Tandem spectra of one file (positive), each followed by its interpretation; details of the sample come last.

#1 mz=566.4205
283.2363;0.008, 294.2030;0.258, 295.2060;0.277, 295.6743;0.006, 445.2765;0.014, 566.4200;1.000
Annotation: Candidate ion formulas, none certain: C36H56NO4+, score 0.22. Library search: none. Eluted at 966 s.

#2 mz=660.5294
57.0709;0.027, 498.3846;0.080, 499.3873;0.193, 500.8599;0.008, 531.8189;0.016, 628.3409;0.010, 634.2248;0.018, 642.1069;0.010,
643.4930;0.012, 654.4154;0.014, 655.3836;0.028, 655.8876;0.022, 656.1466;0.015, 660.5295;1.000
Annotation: Candidate ion formulas, none certain: C37H75NO6P+, score 0.12. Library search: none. Eluted at 973 s.

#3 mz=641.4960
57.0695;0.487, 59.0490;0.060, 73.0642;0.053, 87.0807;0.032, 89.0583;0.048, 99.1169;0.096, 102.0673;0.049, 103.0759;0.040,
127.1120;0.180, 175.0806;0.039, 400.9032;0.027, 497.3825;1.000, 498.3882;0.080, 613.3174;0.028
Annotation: Tentatively CCCCC(CC)C(=O)OCC(COC(=O)C(CC)CCCC)(COC(=O)C(CC)CCCC)COC(=O)C(CC)CCCC or a related isomer (C37H68O8, [M+H]+). Class: Carboxylic acids and derivatives. Confidence 0.50. Eluted at 978 s.
Possible structures for C37H68O8 [M+H]+ (probability): 0.32 CCCCC(CC)C(=O)OCC(COC(=O)C(CC)CCCC)(COC(=O)C(CC)CCCC)COC(=O)C(CC)CCCC; 0.09 CCCC(CCC)C(=O)OCC(COC(=O)C(CCC)CCC)(COC(=O)C(CCC)CCC)COC(=O)C(CCC)CCC; 0.08 [3-octanoyloxy-2,2-bis(octanoyloxymethyl)propyl] octanoate, CCCCCCCC(=O)OCC(COC(=O)CCCCCCC)(COC(=O)CCCCCCC)COC(=O)CCCCCCC; 0.04 CCCCC(C)(C)C(=O)OCC(COC(=O)C(C)(C)CCCC)(COC(=O)C(C)(C)CCCC)COC(=O)C(C)(C)CCCC; 0.04 CC(C)C(C(=O)OCC(COC(=O)C(C(C)C)C(C)C)(COC(=O)C(C(C)C)C(C)C)COC(=O)C(C(C)C)C(C)C)C(C)C; 0.43 not listed
Peak assignments: 57.0695: C4H9+; 59.0490: C3H7O+; 73.0642: C4H9O+; 99.1169: C7H15+; 103.0759: C5H11O2+; 127.1120: C8H15O+; 497.3825: C29H53O6+

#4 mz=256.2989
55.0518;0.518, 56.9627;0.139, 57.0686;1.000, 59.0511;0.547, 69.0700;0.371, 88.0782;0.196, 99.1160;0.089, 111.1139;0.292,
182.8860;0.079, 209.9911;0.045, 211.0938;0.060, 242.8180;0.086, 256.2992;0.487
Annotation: Ion formula C17H38N+; adduct and structure open. Eluted at 979 s.

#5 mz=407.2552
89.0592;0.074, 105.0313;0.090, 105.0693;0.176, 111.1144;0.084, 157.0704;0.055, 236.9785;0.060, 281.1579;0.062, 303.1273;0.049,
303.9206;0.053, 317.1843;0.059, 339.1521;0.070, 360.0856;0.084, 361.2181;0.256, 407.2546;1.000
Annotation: Formula: undetermined. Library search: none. Eluted at 985 s.

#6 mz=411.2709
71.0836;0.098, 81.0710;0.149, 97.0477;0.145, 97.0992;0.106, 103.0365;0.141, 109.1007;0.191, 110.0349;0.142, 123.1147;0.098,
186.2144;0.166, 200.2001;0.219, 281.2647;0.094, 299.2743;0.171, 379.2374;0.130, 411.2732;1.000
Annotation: Formula: undetermined. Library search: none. Eluted at 987 s.

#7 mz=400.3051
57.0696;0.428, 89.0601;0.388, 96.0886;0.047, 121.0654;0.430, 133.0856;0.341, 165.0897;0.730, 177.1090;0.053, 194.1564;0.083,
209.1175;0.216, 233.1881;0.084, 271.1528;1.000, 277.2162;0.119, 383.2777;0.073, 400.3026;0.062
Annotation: [M+NH4]+ of C22H38O5, probably Triton X-45(n=4), CC(C)(C)CC(C)(C)c1ccc(OCCOCCOCCOCCO)cc1. Confidence 0.79. Eluted at 988 s.
Possible structures for C22H38O5 [M+NH4]+ (probability): 0.79 Triton X-45(n=4), CC(C)(C)CC(C)(C)c1ccc(OCCOCCOCCOCCO)cc1; 0.21 not listed
Peak assignments: 57.0696: C4H9+ (piece *C(C)(C)C); 121.0654: C8H9O+; 165.0897: C10H13O2+; 209.1175: C12H17O3+; 271.1528: C14H23O5+ (piece *c1ccc(OCCOCCOCCOCCO)cc1); 383.2777: C22H39O5+ (NH3 lost); 400.3026: precursor

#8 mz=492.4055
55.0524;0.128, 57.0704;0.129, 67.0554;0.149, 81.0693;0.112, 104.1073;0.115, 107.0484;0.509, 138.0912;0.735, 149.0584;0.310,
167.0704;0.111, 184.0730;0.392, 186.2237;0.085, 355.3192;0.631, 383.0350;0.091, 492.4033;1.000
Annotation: Candidate ion formulas, none certain: C30H54NO4+, score 0.35; C27H58NO4S+, score 0.17. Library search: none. Eluted at 1001 s.

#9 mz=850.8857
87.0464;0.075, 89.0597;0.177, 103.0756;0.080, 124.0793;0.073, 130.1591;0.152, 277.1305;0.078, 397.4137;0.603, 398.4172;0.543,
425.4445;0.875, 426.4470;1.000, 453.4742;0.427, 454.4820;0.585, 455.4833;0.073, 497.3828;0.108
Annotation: Formula: undetermined. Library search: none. Eluted at 1002 s.

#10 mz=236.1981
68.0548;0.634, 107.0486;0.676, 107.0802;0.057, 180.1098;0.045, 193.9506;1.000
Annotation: Ion formula C13H27NNaO+; adduct and structure open. This ion alone may not settle the call. Some main peaks are unassigned, so the spectrum may be mixed. Eluted at 1006 s.

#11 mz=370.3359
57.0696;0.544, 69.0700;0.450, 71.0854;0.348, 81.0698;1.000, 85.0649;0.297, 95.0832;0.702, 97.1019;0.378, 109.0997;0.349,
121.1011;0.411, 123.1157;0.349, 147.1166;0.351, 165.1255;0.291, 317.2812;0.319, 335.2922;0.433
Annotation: Formula: undetermined. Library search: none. Eluted at 1006 s.

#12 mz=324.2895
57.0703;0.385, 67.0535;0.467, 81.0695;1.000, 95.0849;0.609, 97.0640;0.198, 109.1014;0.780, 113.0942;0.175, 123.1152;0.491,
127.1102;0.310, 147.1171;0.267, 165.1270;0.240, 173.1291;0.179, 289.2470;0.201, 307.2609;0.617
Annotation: Ion C20H38NO2+, likely [M+NH4]+ of C20H34O2; structure open. Confidence 0.81. Eluted at 1008 s.
Peak assignments: 57.0703: C4H9+; 67.0535: C5H7+; 81.0695: C6H9+; 95.0849: C7H11+; 97.0640: C6H9O+; 109.1014: C8H13+; 123.1152: C9H15+; 127.1102: C8H15O+; 147.1171: C11H15+; 165.1270: C11H17O+; 307.2609: C20H35O2+ (NH3 lost)

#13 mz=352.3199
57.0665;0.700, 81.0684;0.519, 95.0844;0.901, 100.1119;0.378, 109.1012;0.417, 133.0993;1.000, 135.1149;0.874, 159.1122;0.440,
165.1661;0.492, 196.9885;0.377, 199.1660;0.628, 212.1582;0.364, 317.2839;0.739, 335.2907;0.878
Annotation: Ion formula C22H42NO2+; adduct and structure open. Some main peaks are unassigned, so the spectrum may be mixed. Eluted at 1009 s.

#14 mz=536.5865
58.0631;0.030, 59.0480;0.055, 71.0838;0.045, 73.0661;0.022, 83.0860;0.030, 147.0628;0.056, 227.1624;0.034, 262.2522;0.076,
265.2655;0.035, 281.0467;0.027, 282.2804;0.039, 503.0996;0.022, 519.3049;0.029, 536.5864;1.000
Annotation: Formula: undetermined. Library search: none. Eluted at 1014 s.

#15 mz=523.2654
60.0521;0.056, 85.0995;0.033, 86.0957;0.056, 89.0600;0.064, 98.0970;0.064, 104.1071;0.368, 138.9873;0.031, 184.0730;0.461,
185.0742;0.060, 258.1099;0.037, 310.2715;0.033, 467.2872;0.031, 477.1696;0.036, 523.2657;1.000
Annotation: Formula: undetermined. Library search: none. Eluted at 1015 s.

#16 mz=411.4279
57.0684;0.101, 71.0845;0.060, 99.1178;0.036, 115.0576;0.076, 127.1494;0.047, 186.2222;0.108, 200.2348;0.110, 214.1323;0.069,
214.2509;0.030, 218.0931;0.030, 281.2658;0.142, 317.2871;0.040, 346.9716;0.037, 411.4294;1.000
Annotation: Formula: undetermined. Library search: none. Eluted at 1017 s.

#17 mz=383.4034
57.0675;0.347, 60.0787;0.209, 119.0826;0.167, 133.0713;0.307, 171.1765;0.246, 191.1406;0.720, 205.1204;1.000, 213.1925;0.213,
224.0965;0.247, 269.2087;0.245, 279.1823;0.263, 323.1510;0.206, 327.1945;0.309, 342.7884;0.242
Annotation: Formula: undetermined. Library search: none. Eluted at 1019 s.

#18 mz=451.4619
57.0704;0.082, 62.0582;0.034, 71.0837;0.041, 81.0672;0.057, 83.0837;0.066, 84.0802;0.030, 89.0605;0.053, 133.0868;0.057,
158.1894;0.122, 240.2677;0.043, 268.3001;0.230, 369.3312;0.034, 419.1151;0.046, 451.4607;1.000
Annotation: Formula: undetermined. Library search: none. Eluted at 1022 s.

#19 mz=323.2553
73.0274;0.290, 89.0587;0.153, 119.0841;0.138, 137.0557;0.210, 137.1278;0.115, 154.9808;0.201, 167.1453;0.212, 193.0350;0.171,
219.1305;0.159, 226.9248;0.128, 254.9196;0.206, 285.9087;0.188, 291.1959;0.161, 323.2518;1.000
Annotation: Formula: undetermined. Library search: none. Eluted at 1023 s.

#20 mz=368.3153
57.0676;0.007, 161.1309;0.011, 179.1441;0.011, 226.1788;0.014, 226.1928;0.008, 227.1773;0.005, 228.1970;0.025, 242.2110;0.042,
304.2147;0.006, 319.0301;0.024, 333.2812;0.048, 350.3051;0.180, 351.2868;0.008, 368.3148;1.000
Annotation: Ion C22H42NO3+, likely [M+H]+ of C22H41NO3; structure open. Confidence 0.73. Eluted at 1025 s.
Peak assignments: 161.1309: C12H17+; 226.1788: C13H24NO2+; 242.2110: C14H28NO2+; 350.3051: C22H40NO2+ (H2O lost); 351.2868: C22H39O3+ (NH3 lost); 368.3148: precursor

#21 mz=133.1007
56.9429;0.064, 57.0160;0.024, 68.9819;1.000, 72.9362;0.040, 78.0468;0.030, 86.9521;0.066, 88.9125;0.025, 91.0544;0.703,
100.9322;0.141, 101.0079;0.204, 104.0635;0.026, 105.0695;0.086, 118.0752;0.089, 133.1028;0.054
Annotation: Ion formula probably C10H13+. May be an in-source fragment. Some main peaks are unassigned, so the spectrum may be mixed. Eluted at 1028 s.

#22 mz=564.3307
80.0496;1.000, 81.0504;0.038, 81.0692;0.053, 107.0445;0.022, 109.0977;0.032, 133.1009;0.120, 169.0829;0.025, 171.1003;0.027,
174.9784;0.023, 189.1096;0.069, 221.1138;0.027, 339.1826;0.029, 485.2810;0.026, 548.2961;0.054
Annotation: Formula: undetermined. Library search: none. Eluted at 1028 s.

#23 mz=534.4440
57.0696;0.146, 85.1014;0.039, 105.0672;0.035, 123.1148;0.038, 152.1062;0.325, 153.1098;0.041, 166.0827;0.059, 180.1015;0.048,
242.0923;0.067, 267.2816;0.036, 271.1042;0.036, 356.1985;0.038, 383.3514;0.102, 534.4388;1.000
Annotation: Formula: undetermined. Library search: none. Eluted at 1029 s.

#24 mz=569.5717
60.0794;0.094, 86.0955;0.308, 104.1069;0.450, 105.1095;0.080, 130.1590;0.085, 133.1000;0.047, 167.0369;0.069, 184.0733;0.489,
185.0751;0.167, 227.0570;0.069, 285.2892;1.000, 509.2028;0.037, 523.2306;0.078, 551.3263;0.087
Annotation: The ion at 285.2892 would be the monomer if this is a proton-bound dimer. Formula: undetermined. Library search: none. Eluted at 1029 s.

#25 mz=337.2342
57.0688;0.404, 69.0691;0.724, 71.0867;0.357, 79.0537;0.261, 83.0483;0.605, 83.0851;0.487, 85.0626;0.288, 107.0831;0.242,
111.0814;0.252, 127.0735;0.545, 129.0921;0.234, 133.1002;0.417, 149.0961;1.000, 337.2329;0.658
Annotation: Ion C18H34NaO4+, likely [M+Na]+ of C18H34O4; structure open. Class: Fatty Acyls. This ion alone may not settle the call. Confidence 0.84. Eluted at 1030 s.
Peak assignments: 57.0688: C4H9+; 69.0691: C5H9+; 79.0537: C6H7+; 83.0483: C5H7O+; 83.0851: C6H11+; 127.0735: C5H12NaO2+; 133.1002: C10H13+; 149.0961: C10H13O+; 337.2329: precursor

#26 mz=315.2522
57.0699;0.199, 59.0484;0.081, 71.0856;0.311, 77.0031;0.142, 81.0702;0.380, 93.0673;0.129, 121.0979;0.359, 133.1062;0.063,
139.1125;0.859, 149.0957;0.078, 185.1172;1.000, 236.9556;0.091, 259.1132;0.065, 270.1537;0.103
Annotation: Ion C18H35O4+, likely [M+H]+ of C18H34O4; structure open. Class: Fatty Acyls. Confidence 0.90. Eluted at 1030 s.
Possible structures for C18H34O4 [M+H]+ (probability): 0.26 Dibutyl sebacate, CCCCOC(=O)CCCCCCCCC(=O)OCCCC; 0.06 10-octoxy-10-oxodecanoic acid, CCCCCCCCOC(=O)CCCCCCCCC(=O)O; 0.68 not listed
Peak assignments: 57.0699: C4H9+; 59.0484: C3H7O+; 71.0856: C5H11+; 81.0702: C6H9+; 149.0957: C10H13O+; 185.1172: C10H17O3+

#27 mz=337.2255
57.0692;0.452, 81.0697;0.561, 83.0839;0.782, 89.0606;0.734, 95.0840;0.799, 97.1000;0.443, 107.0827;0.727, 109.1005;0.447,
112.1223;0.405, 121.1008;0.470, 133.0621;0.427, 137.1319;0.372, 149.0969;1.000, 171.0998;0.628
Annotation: Formula: undetermined. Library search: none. Eluted at 1032 s.

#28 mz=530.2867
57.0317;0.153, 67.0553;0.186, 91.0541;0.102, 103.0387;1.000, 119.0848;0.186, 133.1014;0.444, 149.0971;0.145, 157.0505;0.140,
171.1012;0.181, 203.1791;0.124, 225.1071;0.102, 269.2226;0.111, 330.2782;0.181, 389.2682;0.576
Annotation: Ion formula probably C26H45NO8P+. Eluted at 1033 s.
Peak assignments: 91.0541: C7H7+; 103.0387: C4H7O3+; 119.0848: C9H11+; 133.1014: C10H13+; 157.0505: C10H7NO+•; 171.1012: C9H15O3+; 203.1791: C15H23+; 330.2782: C22H36NO+; 389.2682: C24H37O4+

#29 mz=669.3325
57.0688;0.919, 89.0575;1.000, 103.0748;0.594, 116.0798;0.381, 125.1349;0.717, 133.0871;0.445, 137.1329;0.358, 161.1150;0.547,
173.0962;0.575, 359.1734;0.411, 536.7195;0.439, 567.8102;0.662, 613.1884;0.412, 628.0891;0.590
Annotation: Formula: undetermined. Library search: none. Eluted at 1034 s.

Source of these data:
Organism: Mus musculus
Acquired on: 6545 Q-TOF LC/MS
Study design: Bronchoalveolar lavage fluid from mice with or without induced acute respiratory distress syndrome (ARDS) was profiled by untargeted LC-MS/MS. ARDS mice received sham, LPS, or engineered extracellular vesicles (IL4 or IL10) treatments, compared with healthy controls.
Latitude and longitude as deposited: 40.00 N, 83.02 W
Treatment: no ARDS, untreated
Material: bronchoalveolar lavage fluid
Health: healthy
Extract: chloroform-methanol-water (1:3:1)
Data set: Untargeted metabolomics of mice BALF (treatment of ARDS with EVs) (POS mode 1E4 1E3)
Keywords: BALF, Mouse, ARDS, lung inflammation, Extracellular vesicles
